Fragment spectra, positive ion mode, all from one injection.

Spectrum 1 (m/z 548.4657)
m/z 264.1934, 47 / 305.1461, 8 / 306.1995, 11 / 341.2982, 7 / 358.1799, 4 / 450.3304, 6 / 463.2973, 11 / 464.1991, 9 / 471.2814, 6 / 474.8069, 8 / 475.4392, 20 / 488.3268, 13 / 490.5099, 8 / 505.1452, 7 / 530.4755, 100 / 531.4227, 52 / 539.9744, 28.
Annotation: Tentative composition C34H62NO4+. This scan alone may not settle the call. Some main peaks are unassigned, so the spectrum may be mixed. Retention time: 82.7 min.

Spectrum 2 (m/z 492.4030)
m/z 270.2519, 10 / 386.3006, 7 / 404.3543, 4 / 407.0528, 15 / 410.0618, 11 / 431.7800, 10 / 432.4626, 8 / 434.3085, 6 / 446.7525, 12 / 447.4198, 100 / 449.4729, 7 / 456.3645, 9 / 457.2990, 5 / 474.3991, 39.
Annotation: Tentative composition C30H54NO4+. Retention time: 85.3 min.

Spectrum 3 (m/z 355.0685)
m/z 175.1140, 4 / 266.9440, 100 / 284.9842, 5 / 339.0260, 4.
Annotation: Likely siloxane background ion. This scan alone may not settle the call. Estimated probability 0.93. Retention time: 85.4 min.

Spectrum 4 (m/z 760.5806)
m/z 184.0379, 100 C11H6NO2+ / 742.8152, 4.
Annotation: Probably PC 34:1, C42H82NO8P, as [M+H]+. This scan alone may not settle the call. Estimated probability 0.76. Retention time: 86.0 min.

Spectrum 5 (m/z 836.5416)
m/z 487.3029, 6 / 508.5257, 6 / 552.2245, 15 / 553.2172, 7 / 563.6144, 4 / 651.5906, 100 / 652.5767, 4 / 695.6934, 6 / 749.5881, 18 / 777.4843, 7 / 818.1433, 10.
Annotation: Tentative composition C46H79NO10P+. This scan alone may not settle the call. Retention time: 84.0 min.

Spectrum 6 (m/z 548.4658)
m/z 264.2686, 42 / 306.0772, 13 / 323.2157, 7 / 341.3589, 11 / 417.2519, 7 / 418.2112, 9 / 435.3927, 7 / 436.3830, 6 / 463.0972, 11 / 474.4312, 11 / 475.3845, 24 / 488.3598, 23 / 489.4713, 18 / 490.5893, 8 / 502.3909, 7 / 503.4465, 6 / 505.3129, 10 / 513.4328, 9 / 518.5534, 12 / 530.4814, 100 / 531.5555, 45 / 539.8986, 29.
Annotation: Tentative composition C34H62NO4+. This scan alone may not settle the call. Some main peaks are unassigned, so the spectrum may be mixed. Retention time: 86.8 min.

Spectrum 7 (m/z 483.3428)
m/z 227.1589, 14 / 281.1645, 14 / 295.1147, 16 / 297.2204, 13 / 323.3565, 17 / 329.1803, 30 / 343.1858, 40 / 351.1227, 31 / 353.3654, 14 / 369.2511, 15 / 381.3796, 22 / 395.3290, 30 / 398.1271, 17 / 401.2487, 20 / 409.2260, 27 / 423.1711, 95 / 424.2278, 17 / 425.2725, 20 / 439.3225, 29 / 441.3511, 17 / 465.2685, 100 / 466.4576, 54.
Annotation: Tentative composition C29H48NaO4+. This ion alone may not settle the call. Retention time: 85.2 min.

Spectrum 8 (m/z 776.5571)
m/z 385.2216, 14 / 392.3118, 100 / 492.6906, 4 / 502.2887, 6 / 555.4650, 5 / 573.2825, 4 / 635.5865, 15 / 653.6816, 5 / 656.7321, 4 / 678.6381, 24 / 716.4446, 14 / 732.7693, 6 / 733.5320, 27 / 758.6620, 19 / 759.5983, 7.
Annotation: Tentative composition C45H79NO7P+. This scan alone may not settle the call. Retention time: 85.7 min.

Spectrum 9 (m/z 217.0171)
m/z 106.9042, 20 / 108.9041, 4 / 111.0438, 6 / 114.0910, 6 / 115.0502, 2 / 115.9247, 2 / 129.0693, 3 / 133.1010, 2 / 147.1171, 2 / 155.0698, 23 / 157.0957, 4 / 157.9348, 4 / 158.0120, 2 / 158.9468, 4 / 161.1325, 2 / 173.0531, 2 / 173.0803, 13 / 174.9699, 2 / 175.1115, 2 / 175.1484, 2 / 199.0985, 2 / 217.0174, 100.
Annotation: By mass alone: 111.0438 C6H7O2+. No formula scored well. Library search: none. Retention time: 83.1 min.

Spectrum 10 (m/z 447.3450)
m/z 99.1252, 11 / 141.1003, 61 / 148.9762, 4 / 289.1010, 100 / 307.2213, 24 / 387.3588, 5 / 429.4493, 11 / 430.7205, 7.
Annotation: Tentative composition C28H47O4+. This scan alone may not settle the call. Some main peaks are unassigned, so the spectrum may be mixed. Retention time: 83.3 min.

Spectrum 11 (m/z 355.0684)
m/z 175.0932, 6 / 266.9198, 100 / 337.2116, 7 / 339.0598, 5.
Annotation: Likely siloxane background ion. This scan alone may not settle the call. Estimated probability 0.93. Retention time: 86.5 min.

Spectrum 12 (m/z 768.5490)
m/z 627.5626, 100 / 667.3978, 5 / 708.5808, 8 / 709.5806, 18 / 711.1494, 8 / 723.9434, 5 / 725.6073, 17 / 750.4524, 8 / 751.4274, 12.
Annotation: Tentative composition C43H79NO8P+. Likely class: Glycerophospholipids. Estimated probability 0.56. Retention time: 85.4 min.

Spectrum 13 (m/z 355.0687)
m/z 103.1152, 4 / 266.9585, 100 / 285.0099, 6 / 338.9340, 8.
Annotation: Likely siloxane background ion. This scan alone may not settle the call. Estimated probability 0.93. Retention time: 84.3 min.

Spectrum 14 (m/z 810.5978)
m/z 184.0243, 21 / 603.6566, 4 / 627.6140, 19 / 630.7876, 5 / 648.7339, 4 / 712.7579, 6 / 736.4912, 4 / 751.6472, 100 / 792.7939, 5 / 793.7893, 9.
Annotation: Tentative composition C46H85NO8P+. Retention time: 85.6 min.

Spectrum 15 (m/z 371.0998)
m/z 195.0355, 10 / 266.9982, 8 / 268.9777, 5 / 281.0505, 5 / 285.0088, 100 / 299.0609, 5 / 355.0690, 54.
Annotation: Likely siloxane background ion. This scan alone may not settle the call. Estimated probability 0.93. Retention time: 83.0 min.

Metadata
Species: Mus musculus
MS platform: LTQ Orbitrap Velos
Preparation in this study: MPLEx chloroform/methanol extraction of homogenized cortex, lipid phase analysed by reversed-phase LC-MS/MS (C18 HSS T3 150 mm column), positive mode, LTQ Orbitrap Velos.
Sample: time: 2 days; treatment: mock (PBS); extract: MPLEx chloroform/methanol, lipid phase; material: brain cortex; strain: C57BL/6J; method: LC-MS/MS lipidomics, positive mode, C18 150 mm
Project: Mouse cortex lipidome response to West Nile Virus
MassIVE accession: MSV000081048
